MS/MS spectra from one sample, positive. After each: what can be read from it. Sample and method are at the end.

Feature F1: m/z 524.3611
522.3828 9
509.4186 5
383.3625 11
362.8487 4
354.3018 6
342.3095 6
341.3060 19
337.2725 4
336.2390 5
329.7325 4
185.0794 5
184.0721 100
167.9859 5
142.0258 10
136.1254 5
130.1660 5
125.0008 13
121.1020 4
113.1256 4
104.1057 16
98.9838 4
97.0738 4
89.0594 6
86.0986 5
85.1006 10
Fragments with one fitting formula: 104.1057 C5H14NO+, 89.0594 C4H9O2+, 85.1006 C6H13+. tR 6.6 min.

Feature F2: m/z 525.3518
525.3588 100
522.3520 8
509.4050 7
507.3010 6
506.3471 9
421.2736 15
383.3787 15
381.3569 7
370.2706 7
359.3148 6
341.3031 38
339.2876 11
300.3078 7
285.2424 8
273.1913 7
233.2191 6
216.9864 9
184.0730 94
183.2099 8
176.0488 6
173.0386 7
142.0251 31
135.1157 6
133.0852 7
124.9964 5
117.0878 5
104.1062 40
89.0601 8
Fragments with one fitting formula: 104.1062 C5H14NO+, 89.0601 C4H9O2+. tR 6.7 min.

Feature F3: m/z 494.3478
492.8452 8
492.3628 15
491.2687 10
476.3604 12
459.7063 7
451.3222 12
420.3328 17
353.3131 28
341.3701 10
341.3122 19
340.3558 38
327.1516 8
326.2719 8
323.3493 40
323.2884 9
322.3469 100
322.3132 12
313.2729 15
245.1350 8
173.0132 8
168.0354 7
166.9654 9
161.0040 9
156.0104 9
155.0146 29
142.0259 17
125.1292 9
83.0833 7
Tentative composition C28H48NO6+. This spectrum alone may not be enough to confirm it. tR 6.7 min.

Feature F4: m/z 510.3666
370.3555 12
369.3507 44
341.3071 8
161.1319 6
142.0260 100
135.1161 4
Likely CC(C)CCCC(C)C1CCC2C3CC=C4CC(OP(=O)(O)OCCN)CCC4(C)C3CCC12C or a close isomer (C29H52NO4P, [M+H]+). Likely class: Steroids and steroid derivatives. tR 6.8 min.
Assigned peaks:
- 369.3507: C27H45+ (loss of C2H8NO4P)
- 161.1319: C12H17+
- 142.0260: C2H9NO4P+
- 135.1161: C10H15+
Ranked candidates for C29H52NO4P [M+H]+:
- CC(C)CCCC(C)C1CCC2C3CC=C4CC(OP(=O)(O)OCCN)CCC4(C)C3CCC12C, p=29%
- something else, p=71%

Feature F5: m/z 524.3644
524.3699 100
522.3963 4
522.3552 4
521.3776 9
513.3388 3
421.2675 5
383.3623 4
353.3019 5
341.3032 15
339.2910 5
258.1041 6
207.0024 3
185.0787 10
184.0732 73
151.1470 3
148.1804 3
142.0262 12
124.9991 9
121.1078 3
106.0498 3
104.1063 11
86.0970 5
Fragments with one fitting formula: 104.1063 C5H14NO+, 86.0970 C5H12N+. tR 6.9 min.

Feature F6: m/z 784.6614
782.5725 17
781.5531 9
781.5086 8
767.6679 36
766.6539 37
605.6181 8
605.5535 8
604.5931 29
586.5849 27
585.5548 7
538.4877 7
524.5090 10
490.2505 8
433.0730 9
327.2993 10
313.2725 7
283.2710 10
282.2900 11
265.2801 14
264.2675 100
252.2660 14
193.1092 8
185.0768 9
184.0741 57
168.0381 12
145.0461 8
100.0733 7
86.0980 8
Mass differences fit H2O to 766.6539. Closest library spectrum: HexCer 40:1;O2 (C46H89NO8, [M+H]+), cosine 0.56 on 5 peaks; too weak to name it. tR 6.9 min.

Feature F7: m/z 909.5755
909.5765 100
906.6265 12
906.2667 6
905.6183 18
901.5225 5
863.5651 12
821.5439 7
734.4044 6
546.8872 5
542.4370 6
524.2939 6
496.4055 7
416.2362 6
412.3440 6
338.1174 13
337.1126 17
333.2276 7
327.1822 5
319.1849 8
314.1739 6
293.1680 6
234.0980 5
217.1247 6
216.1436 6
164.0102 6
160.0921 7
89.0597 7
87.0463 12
Mass differences fit CH2O2 to 863.5651. Fragments with one fitting formula: 89.0597 C4H9O2+. tR 7.0 min.

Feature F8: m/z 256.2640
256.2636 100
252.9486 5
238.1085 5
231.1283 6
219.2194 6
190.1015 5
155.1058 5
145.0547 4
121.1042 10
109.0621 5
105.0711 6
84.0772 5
Tentative composition C16H34NO+. This scan alone may not settle the call. tR 7.0 min.

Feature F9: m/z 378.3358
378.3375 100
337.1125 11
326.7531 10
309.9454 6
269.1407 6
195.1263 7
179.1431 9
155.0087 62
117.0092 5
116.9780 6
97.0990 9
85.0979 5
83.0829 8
Composition C22H45NNaO2+; not identified further. Another ion of the same compound would help confirm this. tR 7.0 min.

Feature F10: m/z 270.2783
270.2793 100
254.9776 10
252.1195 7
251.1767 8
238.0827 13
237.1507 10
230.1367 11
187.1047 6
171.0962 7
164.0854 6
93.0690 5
Tentative composition C17H36NO+. This scan alone may not settle the call. tR 7.2 min.

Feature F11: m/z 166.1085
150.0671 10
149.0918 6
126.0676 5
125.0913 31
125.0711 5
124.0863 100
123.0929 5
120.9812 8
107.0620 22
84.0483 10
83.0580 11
Fragments with one fitting formula: 123.0929 C7H11N2+. tR 7.2 min.

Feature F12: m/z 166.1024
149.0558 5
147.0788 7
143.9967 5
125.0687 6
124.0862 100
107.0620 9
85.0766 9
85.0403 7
No annotation. tR 7.2 min.

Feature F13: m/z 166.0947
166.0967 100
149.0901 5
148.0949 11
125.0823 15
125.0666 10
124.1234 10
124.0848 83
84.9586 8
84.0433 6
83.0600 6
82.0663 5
Mass differences fit C2H2O to 124.0848. Fragments with one fitting formula: 83.0600 C4H7N2+, 82.0663 C5H8N+. tR 7.2 min.

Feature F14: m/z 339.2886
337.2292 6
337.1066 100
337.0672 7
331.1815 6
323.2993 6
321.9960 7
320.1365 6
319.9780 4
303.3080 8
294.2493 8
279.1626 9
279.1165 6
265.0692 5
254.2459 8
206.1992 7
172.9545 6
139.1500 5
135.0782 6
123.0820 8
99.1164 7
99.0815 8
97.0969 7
Composition C21H39O3+; not identified further. This scan alone may not settle the call. Some main peaks are unassigned, so the spectrum may be mixed. tR 7.2 min.

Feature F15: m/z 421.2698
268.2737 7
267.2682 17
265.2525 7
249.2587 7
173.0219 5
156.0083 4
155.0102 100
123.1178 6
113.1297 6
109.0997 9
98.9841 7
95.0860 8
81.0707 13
Tentative composition C21H42O6P+. tR 7.3 min.
Assigned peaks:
- 267.2682: C18H35O+ (loss of C3H7O5P)
- 265.2525: C18H33O+ (loss of C3H9O5P)
- 249.2587: C18H33+ (loss of C3H9O6P)
- 173.0219: C3H10O6P+
- 155.0102: C3H8O5P+
- 123.1178: C9H15+
- 98.9841: H4O4P+
- 95.0860: C7H11+
- 81.0707: C6H9+

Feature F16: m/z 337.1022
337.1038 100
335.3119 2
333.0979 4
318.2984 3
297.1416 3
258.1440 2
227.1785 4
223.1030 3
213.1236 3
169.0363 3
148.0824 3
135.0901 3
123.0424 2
Tentative composition C18H18NaO5+. Another ion of the same compound would help confirm this. tR 7.6 min.

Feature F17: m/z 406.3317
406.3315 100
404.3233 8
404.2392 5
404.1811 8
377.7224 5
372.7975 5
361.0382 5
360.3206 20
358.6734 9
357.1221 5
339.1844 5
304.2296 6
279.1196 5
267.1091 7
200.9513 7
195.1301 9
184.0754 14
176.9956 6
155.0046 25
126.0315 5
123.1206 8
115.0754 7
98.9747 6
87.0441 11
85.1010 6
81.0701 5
Fragments with one fitting formula: 87.0441 C4H7O2+, 85.1010 C6H13+, 81.0701 C6H9+. tR 7.6 min.

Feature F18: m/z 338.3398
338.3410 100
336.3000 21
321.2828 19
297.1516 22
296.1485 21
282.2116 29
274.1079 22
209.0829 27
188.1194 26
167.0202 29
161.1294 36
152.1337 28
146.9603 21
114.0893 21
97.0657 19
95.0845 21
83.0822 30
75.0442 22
Tentative composition C22H44NO+. This scan alone may not settle the call. tR 7.6 min.

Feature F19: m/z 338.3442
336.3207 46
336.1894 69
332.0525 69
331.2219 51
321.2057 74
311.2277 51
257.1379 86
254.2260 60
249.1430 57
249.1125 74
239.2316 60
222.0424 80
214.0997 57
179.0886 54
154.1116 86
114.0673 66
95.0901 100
Tentative composition C22H44NO+. This scan alone may not settle the call. tR 7.6 min.

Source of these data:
MS platform: impact
Run type: blank
Method: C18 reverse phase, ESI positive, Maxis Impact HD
Project: Malawi Legume Study
Tags: Stool, metabolomics
